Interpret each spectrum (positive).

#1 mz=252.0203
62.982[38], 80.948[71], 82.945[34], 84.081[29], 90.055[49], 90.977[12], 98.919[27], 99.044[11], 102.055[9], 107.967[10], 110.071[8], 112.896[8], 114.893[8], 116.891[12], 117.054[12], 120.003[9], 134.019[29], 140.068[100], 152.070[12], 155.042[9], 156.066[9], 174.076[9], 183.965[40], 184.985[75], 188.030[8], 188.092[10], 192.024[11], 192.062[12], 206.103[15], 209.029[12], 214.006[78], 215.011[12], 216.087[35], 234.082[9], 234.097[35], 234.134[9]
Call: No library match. No formula scored well. Retention 0.3 min.

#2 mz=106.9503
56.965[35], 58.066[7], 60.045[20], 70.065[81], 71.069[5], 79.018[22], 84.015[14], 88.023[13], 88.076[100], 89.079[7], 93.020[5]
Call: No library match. No formula scored well. Retention 0.3 min.

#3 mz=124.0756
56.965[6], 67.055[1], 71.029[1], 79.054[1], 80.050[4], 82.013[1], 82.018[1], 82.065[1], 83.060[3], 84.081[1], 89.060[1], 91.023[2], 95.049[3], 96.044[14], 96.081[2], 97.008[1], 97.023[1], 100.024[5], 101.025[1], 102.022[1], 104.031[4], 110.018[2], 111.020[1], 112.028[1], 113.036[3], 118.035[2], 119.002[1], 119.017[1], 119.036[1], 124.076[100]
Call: C7H10NO+; most likely C7H9NO as [M+H]+. No structure assigned. Retention 0.4 min.

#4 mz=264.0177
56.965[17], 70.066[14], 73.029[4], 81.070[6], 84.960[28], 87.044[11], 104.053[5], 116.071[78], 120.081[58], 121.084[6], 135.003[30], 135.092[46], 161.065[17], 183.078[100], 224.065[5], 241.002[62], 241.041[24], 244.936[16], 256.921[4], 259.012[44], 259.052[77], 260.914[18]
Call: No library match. No formula scored well. Small ions: 87.044 C4H7O2+, 81.070 C6H9+, 70.066 C4H8N+. Retention 2.0 min.

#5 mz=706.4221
69.070[7] "C5H9+", 71.050[5] "C4H7O+", 73.029[5] "C3H5O2+", 79.054[11] "C6H7+", 81.033[6] "C5H5O+", 81.070[6] "C6H9+", 83.049[8] "C5H7O+", 87.044[19] "C4H7O2+", 89.060[74] "C4H9O2+", 93.070[6] "C7H9+", 95.049[5] "C6H7O+", 95.085[5] "C7H11+", 97.065[7] "C6H9O+", 125.060[11] "C7H9O2+", 133.086[43], 141.091[7] "C8H13O2+", 143.070[13] "C7H11O3+", 169.086[25] "C9H13O3+", 177.112[7], 187.096[100] "C9H15O4+", 231.122[29] "C11H19O5+", 275.148[18] "C13H23O6+", 319.175[5] "C15H27O7+"
Call: C31H64NO16+; most likely C31H60O16 as [M+NH4]+. No structure assigned. Retention 3.7 min.
Candidates for C31H60O16 [M+NH4]+, with the chance of each: O=C(O)CCCCCC(=O)OCCOCCOCCOCCOCCOCCOCCOCCOCCOCCOCCOCCO (in silico), p=12%; O=C(CCCCCC(=O)OCCOCCOCCOCCOCCOCCO)OCCOCCOCCOCCOCCOCCO (in silico), p=4%; not listed, p=84%

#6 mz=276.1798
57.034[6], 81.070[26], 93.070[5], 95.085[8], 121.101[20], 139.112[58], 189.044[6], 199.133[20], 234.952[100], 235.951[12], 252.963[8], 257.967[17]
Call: C13H26NO5+; most likely C13H22O5 as [M+NH4]+. No structure assigned. Much of the strong signal is not assigned to this ion. Retention 4.2 min.

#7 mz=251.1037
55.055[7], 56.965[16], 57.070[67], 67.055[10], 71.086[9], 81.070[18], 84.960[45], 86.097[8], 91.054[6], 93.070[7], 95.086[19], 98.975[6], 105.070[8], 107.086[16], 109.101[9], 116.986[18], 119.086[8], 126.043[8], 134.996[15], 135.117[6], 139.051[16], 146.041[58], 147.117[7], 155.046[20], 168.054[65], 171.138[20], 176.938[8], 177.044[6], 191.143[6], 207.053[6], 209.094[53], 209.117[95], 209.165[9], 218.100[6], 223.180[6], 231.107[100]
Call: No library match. No formula scored well. Losses from the precursor: C2H2O to 209.094, HPO3 to 171.138. Small ions: 171.138 C10H19O2+, 147.117 C11H15+, 119.086 C9H11+, 109.101 C8H13+, 107.086 C8H11+, 105.070 C8H9+, 95.086 C7H11+, 93.070 C7H9+, 91.054 C7H7+, 86.097 C5H12N+, 81.070 C6H9+, 71.086 C5H11+, 67.055 C5H7+, 57.070 C4H9+, 55.055 C4H7+. Retention 5.2 min.

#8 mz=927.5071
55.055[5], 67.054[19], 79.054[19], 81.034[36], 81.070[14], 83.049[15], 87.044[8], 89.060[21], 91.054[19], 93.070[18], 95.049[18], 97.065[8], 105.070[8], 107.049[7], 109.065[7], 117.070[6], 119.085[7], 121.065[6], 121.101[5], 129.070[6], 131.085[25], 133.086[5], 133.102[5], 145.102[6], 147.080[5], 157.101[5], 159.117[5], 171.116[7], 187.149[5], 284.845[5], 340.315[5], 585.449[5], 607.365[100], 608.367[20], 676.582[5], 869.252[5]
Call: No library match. No formula scored well. Small ions: 145.102 C11H13+, 131.085 C10H11+, 129.070 C10H9+, 121.065 C8H9O+, 119.085 C9H11+, 117.070 C9H9+, 109.065 C7H9O+, 107.049 C7H7O+, 105.070 C8H9+, 97.065 C6H9O+, 95.049 C6H7O+, 93.070 C7H9+, 91.054 C7H7+, 89.060 C4H9O2+, 87.044 C4H7O2+, 83.049 C5H7O+, 81.070 C6H9+, 81.034 C5H5O+, 79.054 C6H7+, 67.054 C5H7+. Commonly read as 91.054 (benzyl or tropylium), 89.060 (polyethylene glycol unit), though other structures fit. Retention 5.2 min.

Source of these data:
Species: Homo sapiens
Acquired on: Q Exactive
Study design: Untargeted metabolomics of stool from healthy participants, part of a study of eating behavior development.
Sample metadata: clinical group: healthy; material: stool; method: C18 RP-UHPLC, Q Exactive, positive mode; extract: ethanol-water (9:1)
Study: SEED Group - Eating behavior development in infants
Tags: Metabolomics
Repository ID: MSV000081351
